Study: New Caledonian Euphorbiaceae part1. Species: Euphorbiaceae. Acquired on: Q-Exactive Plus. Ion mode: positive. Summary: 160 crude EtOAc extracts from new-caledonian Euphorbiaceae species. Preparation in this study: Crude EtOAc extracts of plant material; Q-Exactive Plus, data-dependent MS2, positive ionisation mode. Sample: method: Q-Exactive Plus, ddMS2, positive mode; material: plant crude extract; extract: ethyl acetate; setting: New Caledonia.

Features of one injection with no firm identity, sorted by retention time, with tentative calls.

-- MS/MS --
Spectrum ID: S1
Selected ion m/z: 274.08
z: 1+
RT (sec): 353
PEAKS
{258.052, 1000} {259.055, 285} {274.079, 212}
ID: Best ion formula, uncertain: C15H13O5+. What was isolated is the M+1 isotope of that ion.

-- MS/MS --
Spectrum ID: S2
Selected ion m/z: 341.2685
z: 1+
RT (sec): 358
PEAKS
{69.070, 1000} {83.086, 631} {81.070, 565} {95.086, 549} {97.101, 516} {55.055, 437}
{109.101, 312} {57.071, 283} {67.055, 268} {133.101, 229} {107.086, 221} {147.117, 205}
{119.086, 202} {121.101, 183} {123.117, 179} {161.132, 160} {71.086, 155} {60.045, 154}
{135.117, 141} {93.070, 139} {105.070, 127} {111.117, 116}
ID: Small ions: 123.117 C9H15+, 119.086 C9H11+, 111.117 C8H15+, 109.101 C8H13+, 107.086 C8H11+, 105.070 C8H9+, 97.101 C7H13+, 95.086 C7H11+, 93.070 C7H9+, 83.086 C6H11+, 81.070 C6H9+, 71.086 C5H11+, 69.070 C5H9+, 67.055 C5H7+.

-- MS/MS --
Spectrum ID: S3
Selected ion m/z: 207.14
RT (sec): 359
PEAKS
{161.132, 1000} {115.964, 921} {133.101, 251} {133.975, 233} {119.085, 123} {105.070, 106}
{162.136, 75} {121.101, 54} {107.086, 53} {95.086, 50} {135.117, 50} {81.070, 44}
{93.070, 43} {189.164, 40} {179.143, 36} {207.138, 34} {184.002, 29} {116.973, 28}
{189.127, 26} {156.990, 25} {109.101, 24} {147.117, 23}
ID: Small ions: 107.086 C8H11+, 105.070 C8H9+, 95.086 C7H11+.

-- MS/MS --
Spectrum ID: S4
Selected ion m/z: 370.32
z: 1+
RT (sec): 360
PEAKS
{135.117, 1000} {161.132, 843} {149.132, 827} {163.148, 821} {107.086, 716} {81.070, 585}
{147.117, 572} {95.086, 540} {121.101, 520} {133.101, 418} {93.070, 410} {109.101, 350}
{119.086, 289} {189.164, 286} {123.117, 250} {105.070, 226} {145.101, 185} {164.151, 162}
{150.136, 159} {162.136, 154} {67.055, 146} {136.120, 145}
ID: Small ions: 163.148 C12H19+, 161.132 C12H17+, 149.132 C11H17+, 147.117 C11H15+, 145.101 C11H13+, 123.117 C9H15+, 119.086 C9H11+, 109.101 C8H13+, 107.086 C8H11+, 105.070 C8H9+, 95.086 C7H11+, 93.070 C7H9+, 81.070 C6H9+, 67.055 C5H7+.

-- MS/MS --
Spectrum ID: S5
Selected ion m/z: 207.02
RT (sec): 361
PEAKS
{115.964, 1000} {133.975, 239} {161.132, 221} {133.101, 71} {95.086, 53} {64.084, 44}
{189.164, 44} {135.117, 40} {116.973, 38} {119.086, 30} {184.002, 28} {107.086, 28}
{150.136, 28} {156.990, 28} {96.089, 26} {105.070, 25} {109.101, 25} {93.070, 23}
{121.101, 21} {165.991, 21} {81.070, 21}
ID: No confident match or formula.

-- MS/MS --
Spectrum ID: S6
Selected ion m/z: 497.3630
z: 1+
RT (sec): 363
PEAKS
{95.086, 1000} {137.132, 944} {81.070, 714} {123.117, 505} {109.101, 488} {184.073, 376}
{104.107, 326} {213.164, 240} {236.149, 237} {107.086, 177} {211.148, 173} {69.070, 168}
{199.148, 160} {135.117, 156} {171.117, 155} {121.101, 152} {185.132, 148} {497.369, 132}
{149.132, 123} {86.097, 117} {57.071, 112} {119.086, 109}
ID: Small ions: 171.117 C13H15+, 149.132 C11H17+, 137.132 C10H17+, 123.117 C9H15+, 119.086 C9H11+, 109.101 C8H13+, 107.086 C8H11+, 104.107 C5H14NO+, 95.086 C7H11+, 86.097 C5H12N+, 81.070 C6H9+, 69.070 C5H9+, 57.071 C4H9+. Commonly read as 104.107 (choline), though other structures fit.

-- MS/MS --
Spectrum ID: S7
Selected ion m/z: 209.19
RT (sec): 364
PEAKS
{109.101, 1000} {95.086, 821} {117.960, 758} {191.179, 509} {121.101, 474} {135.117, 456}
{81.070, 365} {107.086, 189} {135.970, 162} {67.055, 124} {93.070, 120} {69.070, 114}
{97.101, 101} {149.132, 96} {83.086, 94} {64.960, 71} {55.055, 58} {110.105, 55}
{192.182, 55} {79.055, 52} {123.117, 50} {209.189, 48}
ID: Small ions: 149.132 C11H17+, 123.117 C9H15+, 109.101 C8H13+, 107.086 C8H11+, 97.101 C7H13+, 95.086 C7H11+, 93.070 C7H9+, 83.086 C6H11+, 81.070 C6H9+, 79.055 C6H7+, 69.070 C5H9+, 67.055 C5H7+, 55.055 C4H7+.

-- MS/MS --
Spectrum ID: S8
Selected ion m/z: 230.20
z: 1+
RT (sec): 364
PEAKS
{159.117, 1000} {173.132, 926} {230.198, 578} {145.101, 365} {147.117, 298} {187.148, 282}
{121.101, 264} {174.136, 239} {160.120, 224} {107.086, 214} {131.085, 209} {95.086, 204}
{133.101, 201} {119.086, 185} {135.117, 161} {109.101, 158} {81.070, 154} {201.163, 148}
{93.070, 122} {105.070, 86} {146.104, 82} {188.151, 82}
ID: Unknown.
